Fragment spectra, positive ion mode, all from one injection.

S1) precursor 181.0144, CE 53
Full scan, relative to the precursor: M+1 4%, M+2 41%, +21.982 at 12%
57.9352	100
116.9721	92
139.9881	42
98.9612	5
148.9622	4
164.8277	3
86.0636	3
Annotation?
Likely inorganic or metal-containing ion. Confidence 0.80. It comes off at 1434 s.

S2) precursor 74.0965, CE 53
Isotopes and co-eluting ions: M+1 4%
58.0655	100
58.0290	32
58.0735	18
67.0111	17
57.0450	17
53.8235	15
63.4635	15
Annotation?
The ion is C4H12N+. Some main peaks are unassigned, so the spectrum may be mixed. It comes off at 1434 s.

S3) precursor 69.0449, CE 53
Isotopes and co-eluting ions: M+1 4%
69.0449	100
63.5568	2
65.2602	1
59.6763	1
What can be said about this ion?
The ion is C3H5N2+. Possibly formed in the source. It comes off at 1434 s.

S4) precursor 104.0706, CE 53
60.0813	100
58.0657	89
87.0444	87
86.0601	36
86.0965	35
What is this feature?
The ion is C4H10NO2+. Confidence 1.00. The spectrum may be mixed. It comes off at 1435 s.
Ranked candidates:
gamma-Butyrolactone, O=C1CCCO1 as [M+NH4]+, p=0.30
gamma-Aminobutyric acid, NCCCC(=O)O as [M+H]+, p=0.07
3-Aminobutanoic acid, CC(N)CC(=O)O as [M+H]+, p=0.05
not listed, p=0.58

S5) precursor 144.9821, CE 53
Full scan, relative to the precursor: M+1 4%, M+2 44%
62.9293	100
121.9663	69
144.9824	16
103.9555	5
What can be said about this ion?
Likely inorganic or metal-containing ion. Confidence 0.80. It comes off at 1437 s.

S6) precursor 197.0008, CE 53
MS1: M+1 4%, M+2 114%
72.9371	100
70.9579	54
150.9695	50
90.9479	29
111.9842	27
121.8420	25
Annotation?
Likely inorganic or metal-containing ion. Confidence 0.80. It comes off at 1437 s.

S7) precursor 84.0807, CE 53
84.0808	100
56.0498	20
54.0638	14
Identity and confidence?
C5H10N+; most likely C5H9N as [M+H]+. No structure assigned. Confidence 0.81. The spectrum may be mixed. It comes off at 1437 s.

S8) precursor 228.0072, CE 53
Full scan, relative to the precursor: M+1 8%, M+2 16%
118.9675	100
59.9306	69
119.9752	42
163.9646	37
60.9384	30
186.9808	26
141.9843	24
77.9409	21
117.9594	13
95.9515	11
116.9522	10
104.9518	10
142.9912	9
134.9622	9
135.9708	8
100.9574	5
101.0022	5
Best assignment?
Likely inorganic or metal-containing ion. Confidence 0.80. It comes off at 1437 s.

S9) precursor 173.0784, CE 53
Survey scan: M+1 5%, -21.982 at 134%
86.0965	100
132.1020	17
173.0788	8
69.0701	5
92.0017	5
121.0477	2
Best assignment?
Unassigned. It comes off at 1437 s.

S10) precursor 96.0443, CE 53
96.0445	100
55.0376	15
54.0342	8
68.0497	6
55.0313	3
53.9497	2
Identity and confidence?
The ion is C5H6NO+. Possibly formed in the source. The spectrum may be mixed. It comes off at 1438 s.

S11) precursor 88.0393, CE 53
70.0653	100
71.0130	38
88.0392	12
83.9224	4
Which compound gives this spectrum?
The ion is C3H6NO2+. The spectrum may be mixed. It comes off at 1438 s.

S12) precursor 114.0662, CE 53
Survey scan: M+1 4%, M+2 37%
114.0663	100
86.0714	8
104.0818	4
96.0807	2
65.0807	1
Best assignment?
C4H8N3O+; most likely C4H7N3O as [M+H]+. No structure assigned. Confidence 0.88. It comes off at 1440 s.
Ranked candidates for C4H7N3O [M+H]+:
Creatinine, Cn1cc(O)nc1N, p=0.27
not listed, p=0.73

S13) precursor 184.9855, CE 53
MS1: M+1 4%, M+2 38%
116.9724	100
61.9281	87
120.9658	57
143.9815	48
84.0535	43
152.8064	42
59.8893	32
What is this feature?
Likely inorganic or metal-containing ion. Confidence 0.65. It comes off at 1440 s.

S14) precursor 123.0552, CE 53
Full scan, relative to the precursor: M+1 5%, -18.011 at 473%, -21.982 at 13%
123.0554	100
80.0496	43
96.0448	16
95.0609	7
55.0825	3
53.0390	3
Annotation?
Likely Nicotinamide, NC(=O)c1cccnc1 (C6H6N2O, [M+H]+). Class: Pyridines and derivatives. Confidence 0.71. It comes off at 1440 s.
Ranked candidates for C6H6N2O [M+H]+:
Nicotinamide, NC(=O)c1cccnc1, p=0.71
Isonicotinamide, NC(=O)c1ccncc1, p=0.04
not listed, p=0.25

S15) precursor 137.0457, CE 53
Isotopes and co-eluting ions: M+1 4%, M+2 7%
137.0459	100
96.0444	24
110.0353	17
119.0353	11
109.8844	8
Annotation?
C5H5N4O+; most likely C5H4N4O as [M+H]+. No structure assigned. It comes off at 1441 s.

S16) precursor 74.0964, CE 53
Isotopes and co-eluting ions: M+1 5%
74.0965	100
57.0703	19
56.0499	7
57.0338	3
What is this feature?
The ion is C4H12N+. Confidence 1.00. It comes off at 1443 s.

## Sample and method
Mass spectrometer: Thermo Q Exactive Orbitrap
This injection: run type: pooled QC; material: Duodenum; chromatography: HILIC; Merck SeQuant ZIC-HILIC (150 x 2.1 mm, 5 µm)
Dataset: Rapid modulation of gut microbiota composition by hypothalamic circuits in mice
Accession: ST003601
